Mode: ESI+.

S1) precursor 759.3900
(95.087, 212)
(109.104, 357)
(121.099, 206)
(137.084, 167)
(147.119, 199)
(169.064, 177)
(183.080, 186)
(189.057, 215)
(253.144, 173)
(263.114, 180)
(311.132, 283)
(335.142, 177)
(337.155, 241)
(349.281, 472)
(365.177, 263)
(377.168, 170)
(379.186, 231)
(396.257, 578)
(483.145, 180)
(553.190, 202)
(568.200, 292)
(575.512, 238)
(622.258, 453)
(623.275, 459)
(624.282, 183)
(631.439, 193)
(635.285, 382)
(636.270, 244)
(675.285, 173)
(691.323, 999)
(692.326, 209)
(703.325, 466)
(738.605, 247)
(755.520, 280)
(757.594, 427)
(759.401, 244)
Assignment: Tentative composition C48H55O8+. A better scan would help confirm this. Some main peaks are unassigned, so the spectrum may be mixed. Retention 758 s.

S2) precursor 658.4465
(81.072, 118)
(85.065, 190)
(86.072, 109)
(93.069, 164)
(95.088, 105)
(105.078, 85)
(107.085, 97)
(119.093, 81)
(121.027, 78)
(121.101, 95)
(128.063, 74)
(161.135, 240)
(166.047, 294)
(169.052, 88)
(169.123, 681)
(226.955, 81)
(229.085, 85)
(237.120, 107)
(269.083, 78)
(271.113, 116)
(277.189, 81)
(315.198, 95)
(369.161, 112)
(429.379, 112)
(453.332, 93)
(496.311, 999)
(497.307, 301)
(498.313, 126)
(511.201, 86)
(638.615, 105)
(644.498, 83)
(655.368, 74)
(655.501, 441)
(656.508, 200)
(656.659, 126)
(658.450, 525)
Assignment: Fragments with one fitting formula: 169.123 C10H17O2+, 121.101 C9H13+, 93.069 C7H9+. No formula scored well. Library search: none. Retention 758 s.

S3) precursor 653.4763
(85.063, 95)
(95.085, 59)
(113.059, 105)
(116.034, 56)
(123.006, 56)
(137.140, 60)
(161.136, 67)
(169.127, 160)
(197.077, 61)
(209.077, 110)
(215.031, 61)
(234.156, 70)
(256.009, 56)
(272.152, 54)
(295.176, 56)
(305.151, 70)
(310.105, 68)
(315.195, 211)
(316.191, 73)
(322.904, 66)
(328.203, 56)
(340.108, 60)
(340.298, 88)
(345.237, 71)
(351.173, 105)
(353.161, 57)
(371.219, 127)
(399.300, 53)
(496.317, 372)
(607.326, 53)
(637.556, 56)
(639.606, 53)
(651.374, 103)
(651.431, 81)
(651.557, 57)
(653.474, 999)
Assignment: Tentative composition C39H66NaO6+. This ion alone may not settle the call. Retention 759 s.

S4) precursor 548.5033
(96.080, 87) "C6H10N+"
(110.102, 56)
(119.087, 55)
(122.107, 46)
(123.041, 76)
(147.118, 67)
(149.117, 56) "C7H17O3+"
(151.074, 47)
(191.144, 57) "C13H19O+"
(209.191, 47)
(223.095, 96)
(229.078, 72)
(255.235, 56)
(259.242, 52) "C19H31+"
(260.243, 86)
(264.268, 101) "C18H34N+"
(276.269, 999) "C19H34N+"
(277.269, 239)
(294.278, 181) "C19H36NO+"
(295.277, 57)
(298.350, 134)
(309.167, 48)
(310.268, 57)
(319.198, 61)
(321.239, 61)
(363.297, 60)
(368.319, 112)
(369.313, 73)
(377.163, 49)
(449.391, 50)
(530.498, 330)
(531.488, 151)
(545.334, 61)
(545.497, 111)
(546.412, 88)
(548.506, 564) "C35H66NO3+ (precursor)"
Assignment: Likely the lipid Cer 35:3;O2 (C35H65NO3, [M+H]+). Estimated probability 0.75. Retention 768 s.

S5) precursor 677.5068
(81.029, 33)
(121.099, 27)
(128.031, 40) "C3H7NNaO3+"
(137.055, 32) "C3H9N2O4+"
(145.031, 28)
(178.092, 29)
(181.082, 39)
(183.101, 40) "C10H15O3+"
(193.075, 32) "C13H9N2+"
(209.128, 31) "C11H17N2O2+"
(259.129, 36)
(265.088, 26)
(269.119, 33)
(294.141, 27)
(295.116, 26)
(307.303, 26)
(319.155, 30) "C18H23O5+"
(326.179, 32)
(343.157, 40)
(348.260, 39)
(391.410, 34)
(405.283, 33) "C21H41O7+"
(435.282, 144) "C22H40N2NaO5+"
(479.345, 41)
(551.509, 28)
(565.576, 31)
(590.473, 132) "C34H65NNaO5+ (C3H5NO2 lost)"
(591.471, 71)
(656.419, 28)
(658.513, 30)
(661.495, 32)
(674.378, 36)
(674.560, 46)
(675.458, 45)
(675.524, 133)
(677.506, 999) "C37H70N2NaO7+ (precursor)"
Assignment: Tentative composition C37H70N2NaO7+. This ion alone may not settle the call. Estimated probability 0.72. Retention 768 s.

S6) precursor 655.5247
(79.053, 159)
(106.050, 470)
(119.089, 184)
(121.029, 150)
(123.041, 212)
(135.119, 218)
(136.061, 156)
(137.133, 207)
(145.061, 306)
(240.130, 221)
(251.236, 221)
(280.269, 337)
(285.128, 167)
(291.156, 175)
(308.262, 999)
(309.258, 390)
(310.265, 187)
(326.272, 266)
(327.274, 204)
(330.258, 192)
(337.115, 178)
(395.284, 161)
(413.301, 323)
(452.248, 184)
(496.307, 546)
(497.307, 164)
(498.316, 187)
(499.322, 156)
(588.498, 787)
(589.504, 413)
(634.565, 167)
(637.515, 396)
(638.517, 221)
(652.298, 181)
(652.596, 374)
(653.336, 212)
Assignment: Likely formula C37H70N2O7 ([M+H]+, ion C37H71N2O7+). Retention 769 s.

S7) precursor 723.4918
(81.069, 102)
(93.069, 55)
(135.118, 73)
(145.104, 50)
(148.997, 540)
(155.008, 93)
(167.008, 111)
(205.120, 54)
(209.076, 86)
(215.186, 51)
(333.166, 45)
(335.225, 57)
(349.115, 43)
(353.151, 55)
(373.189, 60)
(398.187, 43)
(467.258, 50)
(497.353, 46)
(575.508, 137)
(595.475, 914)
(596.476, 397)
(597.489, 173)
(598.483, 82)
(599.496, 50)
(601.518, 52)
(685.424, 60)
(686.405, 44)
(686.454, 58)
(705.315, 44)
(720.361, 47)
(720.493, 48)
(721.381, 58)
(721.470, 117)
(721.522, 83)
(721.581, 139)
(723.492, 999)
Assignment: Tentative composition C39H73NaO8P+. A better scan would help confirm this. Retention 774 s.

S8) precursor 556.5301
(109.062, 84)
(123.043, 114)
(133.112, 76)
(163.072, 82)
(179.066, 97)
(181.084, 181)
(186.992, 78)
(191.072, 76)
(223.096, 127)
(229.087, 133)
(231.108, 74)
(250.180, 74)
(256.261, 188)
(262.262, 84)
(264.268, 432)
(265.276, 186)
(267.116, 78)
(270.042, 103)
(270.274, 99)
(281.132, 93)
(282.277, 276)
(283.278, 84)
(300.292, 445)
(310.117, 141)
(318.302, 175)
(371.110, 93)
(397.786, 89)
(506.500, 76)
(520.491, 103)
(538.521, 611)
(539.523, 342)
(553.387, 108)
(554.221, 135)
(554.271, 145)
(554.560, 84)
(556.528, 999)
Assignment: Ion formula C34H70NO4+; adduct and structure open. A better scan would help confirm this. Retention 775 s.

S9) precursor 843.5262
(95.044, 53)
(105.069, 57) "C8H9+"
(111.071, 48)
(120.056, 47)
(123.041, 85) "C5H8NaO2+"
(123.075, 53)
(167.053, 47)
(175.146, 48)
(183.079, 69) "C11H12NaO+"
(183.116, 49) "C14H15+"
(188.052, 49)
(195.099, 90) "C9H16NaO3+"
(217.118, 85)
(239.173, 60)
(249.004, 65)
(270.985, 57)
(271.997, 65)
(293.137, 49)
(353.332, 64)
(369.284, 55)
(453.189, 60)
(536.298, 48)
(570.486, 49)
(579.275, 84) "C28H44NaO11+"
(583.261, 101)
(615.490, 65)
(617.513, 464)
(618.510, 273)
(619.525, 120)
(839.493, 225)
(840.502, 201)
(840.767, 64)
(841.357, 84)
(841.482, 94)
(841.514, 123)
(843.527, 999) "C46H76NaO12+ (precursor)"
Assignment: Tentative composition C46H76NaO12+. A better scan would help confirm this. Estimated probability 0.68. Retention 789 s.

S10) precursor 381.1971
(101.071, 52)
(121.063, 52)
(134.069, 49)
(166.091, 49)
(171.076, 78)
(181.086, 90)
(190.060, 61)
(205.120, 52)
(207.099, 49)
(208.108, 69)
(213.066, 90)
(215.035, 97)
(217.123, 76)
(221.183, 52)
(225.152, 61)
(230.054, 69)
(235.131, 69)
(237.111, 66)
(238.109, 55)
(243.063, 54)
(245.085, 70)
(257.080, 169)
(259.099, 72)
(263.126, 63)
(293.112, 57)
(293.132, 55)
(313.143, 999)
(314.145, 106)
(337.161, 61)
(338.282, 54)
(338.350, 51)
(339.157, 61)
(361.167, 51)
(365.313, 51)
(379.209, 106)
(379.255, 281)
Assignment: Fragments with one fitting formula: 171.076 C7H11N2O3+, 101.071 C4H9N2O+. No formula scored well. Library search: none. Retention 790 s.

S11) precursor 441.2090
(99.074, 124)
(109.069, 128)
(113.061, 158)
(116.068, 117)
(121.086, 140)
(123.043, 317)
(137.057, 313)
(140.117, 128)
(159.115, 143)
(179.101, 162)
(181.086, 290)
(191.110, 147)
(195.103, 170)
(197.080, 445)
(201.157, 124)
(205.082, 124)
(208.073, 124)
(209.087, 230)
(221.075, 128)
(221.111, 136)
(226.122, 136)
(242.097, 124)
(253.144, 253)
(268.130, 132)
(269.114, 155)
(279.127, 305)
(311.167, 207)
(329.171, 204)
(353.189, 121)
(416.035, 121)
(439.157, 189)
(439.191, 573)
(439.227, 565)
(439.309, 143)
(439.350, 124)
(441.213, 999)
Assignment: Fragments with one fitting formula: 121.086 C5H13O3+. No formula scored well. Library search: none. Retention 791 s.

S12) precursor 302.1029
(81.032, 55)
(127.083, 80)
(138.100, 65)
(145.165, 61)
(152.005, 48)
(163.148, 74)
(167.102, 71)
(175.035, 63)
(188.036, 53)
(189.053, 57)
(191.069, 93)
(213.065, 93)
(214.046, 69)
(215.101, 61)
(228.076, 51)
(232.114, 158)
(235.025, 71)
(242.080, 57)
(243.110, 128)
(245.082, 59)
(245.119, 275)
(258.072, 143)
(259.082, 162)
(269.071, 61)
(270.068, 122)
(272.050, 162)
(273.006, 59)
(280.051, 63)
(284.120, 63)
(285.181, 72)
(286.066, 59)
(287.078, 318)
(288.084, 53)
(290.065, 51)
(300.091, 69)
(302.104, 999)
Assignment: Tentative composition C16H16NO5+. Retention 806 s.

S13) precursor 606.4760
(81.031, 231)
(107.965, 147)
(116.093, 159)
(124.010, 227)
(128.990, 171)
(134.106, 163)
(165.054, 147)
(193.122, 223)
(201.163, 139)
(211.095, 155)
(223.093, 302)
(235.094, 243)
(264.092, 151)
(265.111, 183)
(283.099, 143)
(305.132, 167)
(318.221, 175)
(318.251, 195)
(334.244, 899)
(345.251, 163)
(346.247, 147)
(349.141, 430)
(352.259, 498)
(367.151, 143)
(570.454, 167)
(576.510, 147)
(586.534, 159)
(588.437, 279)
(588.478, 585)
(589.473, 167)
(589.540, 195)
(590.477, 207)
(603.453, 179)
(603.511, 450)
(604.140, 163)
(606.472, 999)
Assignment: Tentative composition C33H68NO6S+. A better scan would help confirm this. Retention 807 s.

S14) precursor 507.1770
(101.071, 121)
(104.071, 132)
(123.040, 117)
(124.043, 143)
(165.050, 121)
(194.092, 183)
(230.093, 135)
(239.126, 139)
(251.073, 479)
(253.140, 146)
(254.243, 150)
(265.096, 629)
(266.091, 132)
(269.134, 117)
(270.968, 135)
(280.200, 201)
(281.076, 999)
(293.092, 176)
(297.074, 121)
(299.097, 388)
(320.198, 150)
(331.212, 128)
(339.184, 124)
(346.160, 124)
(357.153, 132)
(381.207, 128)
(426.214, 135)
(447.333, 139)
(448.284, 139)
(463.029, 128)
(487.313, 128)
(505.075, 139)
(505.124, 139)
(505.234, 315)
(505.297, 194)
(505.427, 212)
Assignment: Fragments with one fitting formula: 104.071 C4H10NO2+, 101.071 C4H9N2O+. No formula scored well. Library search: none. Retention 808 s.

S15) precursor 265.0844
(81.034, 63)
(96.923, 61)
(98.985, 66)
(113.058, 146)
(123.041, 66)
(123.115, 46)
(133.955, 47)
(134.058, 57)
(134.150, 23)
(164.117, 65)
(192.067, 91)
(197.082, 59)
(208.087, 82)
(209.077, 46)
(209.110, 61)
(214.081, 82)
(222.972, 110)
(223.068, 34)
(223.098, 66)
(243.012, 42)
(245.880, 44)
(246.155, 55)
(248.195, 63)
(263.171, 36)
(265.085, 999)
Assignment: Ion formula C15H14NaO3+; adduct and structure open. This ion alone may not settle the call. Retention 810 s.

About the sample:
Source: Citrus sinensis
Mass spectrometer: maXis 4G
Preparation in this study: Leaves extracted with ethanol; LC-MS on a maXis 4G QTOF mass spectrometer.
Study design: Leaf tissue of sweet orange trees from orchards was profiled by untargeted metabolomics. Trees include huanglongbing (greening) affected trees and survivor trees with modest decline.
Run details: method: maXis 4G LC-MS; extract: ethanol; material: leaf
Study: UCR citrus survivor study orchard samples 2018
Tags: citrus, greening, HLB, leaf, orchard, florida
